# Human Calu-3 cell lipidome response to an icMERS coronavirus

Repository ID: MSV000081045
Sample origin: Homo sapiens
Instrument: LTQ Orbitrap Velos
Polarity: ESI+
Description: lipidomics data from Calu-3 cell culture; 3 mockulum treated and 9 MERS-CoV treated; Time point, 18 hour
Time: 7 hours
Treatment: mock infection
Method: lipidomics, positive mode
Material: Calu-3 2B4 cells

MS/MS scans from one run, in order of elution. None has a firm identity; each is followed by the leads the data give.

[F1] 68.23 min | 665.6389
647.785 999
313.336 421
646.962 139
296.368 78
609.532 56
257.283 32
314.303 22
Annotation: Reads as inorganic or metal-containing ion. (p = 0.80)

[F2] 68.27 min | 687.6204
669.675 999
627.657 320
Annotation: Tentative composition C43H84NaO4+. Another ion of the same compound would help confirm this.

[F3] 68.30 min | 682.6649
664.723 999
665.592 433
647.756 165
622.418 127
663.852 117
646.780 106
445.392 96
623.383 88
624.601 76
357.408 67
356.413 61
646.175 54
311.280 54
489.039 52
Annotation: Tentative composition C43H88NO4+. This scan alone may not settle the call.

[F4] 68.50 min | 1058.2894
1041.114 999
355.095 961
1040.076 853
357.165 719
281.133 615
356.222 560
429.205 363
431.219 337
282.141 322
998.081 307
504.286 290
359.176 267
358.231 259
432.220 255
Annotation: Reads as siloxane background ion. This scan alone may not settle the call. (p = 0.86)

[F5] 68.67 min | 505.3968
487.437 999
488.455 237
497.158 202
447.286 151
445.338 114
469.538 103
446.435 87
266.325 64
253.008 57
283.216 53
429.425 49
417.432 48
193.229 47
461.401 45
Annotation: Tentative composition C30H53N2O4+. This scan alone may not settle the call.

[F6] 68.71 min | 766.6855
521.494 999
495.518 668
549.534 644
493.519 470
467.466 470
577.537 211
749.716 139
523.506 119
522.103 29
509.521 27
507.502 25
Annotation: Composition C47H92NO6+; not identified further. This scan alone may not settle the call.

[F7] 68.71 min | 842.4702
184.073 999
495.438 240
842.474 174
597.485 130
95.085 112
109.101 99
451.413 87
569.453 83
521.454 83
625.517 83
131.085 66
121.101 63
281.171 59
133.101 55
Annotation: Small ions: 133.101 C10H13+, 131.085 C10H11+, 121.101 C9H13+, 109.101 C8H13+, 95.085 C7H11+.

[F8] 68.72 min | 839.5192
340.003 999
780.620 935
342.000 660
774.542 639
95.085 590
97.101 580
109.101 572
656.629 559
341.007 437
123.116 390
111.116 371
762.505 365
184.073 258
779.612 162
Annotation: Small ions: 123.116 C9H15+, 111.116 C8H15+, 109.101 C8H13+, 97.101 C7H13+, 95.085 C7H11+.

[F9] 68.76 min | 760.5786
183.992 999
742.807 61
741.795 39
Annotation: Tentative composition C42H83NO8P+. (p = 0.76).
Peak formulas, by exact mass: 183.992 C7H5O4P+•

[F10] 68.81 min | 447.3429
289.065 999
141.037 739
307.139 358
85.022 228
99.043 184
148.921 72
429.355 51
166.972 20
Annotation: Composition C28H47O4+; not identified further. This scan alone may not settle the call. Much of the strong signal is not assigned to this ion.

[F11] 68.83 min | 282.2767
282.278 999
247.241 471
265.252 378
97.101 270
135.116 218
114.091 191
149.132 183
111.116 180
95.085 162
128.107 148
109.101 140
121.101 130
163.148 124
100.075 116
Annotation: A weak lead: FA 18:1 amide, C18H35NO, [M+H]+. (p = 0.62).
Peak formulas, by exact mass: 282.278 C18H36NO+ (precursor) | 265.252 C18H33O+ (NH3 lost) | 247.241 C18H31+ (H2O + NH3 lost) | 149.132 C11H17+ | 135.116 C10H15+ | 128.107 C7H14NO+ | 121.101 C9H13+ | 114.091 C6H12NO+ | 111.116 C8H15+ | 109.101 C8H13+ | 100.075 C5H10NO+ | 97.101 C7H13+ | 95.085 C7H11+

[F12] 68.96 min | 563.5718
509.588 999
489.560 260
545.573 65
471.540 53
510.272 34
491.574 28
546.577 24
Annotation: Reads as inorganic or metal-containing ion. This scan alone may not settle the call. (p = 0.78)

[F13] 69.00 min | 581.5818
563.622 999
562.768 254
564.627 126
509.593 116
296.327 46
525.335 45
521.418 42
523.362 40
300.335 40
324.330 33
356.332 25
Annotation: Reads as inorganic or metal-containing ion. (p = 0.65)

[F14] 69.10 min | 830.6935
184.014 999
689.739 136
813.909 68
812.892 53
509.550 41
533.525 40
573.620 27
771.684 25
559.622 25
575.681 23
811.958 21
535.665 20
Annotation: A weak lead: PC O-40:1, C48H96NO7P, [M+H]+. This scan alone may not settle the call. (p = 0.65).
Peak formulas, by exact mass: 184.014 C7H7NO3P+

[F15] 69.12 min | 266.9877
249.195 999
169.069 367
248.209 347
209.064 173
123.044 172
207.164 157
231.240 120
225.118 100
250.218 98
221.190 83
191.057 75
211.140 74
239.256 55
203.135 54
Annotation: Reads as inorganic or metal-containing ion. This scan alone may not settle the call. (p = 0.78)

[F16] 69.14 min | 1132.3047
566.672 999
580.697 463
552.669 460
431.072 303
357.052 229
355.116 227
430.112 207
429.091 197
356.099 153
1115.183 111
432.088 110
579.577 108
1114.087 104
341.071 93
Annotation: Reads as siloxane background ion. This scan alone may not settle the call. (p = 0.93)

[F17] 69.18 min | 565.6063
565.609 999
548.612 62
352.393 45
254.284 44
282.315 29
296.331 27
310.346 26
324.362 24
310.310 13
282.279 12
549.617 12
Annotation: Composition C38H78NO+; not identified further. What was isolated is the M+1 isotope of that ion. (p = 0.96)

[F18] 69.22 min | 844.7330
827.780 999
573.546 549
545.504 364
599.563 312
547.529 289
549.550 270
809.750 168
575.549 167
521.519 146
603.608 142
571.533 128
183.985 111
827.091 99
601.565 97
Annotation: Tentative composition C53H98NO6+.

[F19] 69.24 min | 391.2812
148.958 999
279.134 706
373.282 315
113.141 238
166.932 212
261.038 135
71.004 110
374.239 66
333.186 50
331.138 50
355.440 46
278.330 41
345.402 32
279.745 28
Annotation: Tentative composition C24H39O4+. This scan alone may not settle the call. Much of the strong signal is not assigned to this ion.

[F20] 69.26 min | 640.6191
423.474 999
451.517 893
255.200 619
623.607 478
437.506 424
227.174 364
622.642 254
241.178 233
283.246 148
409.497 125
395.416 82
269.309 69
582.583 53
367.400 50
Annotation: Tentative composition C40H82NO4+.

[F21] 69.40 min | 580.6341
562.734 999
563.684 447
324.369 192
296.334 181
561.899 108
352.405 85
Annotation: Reads as inorganic or metal-containing ion. (p = 0.65)

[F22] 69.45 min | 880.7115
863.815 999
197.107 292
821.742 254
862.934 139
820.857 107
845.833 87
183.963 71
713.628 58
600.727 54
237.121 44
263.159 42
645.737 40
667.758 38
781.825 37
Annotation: Tentative composition C52H99NO7P+. This scan alone may not settle the call. Much of the strong signal is not assigned to this ion.

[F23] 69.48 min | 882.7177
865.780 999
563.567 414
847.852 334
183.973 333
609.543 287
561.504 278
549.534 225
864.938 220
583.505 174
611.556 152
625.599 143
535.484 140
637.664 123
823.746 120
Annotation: Tentative composition C52H99NO7P+. What was isolated is the M+2 isotope of that ion.

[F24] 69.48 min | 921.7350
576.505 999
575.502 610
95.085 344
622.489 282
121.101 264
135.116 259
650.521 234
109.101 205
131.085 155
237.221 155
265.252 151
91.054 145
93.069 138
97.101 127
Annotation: Small ions: 135.116 C10H15+, 131.085 C10H11+, 121.101 C9H13+, 109.101 C8H13+, 97.101 C7H13+, 95.085 C7H11+, 93.069 C7H9+, 91.054 C7H7+.

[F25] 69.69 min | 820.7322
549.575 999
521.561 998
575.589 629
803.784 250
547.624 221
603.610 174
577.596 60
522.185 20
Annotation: Composition C51H98NO6+; not identified further. This scan alone may not settle the call.

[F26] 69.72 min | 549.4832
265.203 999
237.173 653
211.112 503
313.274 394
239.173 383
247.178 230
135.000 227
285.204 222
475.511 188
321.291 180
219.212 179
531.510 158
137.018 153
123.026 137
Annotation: Composition C35H65O4+; not identified further. This scan alone may not settle the call.

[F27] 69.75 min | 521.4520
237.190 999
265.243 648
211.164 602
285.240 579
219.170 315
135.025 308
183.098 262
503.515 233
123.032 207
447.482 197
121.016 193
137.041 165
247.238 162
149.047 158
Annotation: Composition C33H61O4+; not identified further. This scan alone may not settle the call.

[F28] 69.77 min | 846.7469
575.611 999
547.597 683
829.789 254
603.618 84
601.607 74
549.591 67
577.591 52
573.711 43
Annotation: Likely formula C53H96O6 ([M+NH4]+, ion C53H100NO6+). Class: Glycerolipids. This scan alone may not settle the call. (p = 0.92).
Peak formulas, by exact mass: 577.591 C39H77O2+ | 575.611 C40H79O+

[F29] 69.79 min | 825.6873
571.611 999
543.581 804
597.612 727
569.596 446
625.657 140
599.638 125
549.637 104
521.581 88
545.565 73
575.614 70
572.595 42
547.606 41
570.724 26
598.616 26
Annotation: Likely formula C51H94O6 ([M+Na]+, ion C51H94NaO6+). This scan alone may not settle the call. (p = 0.92).
Peak formulas, by exact mass: 545.565 C38H73O+
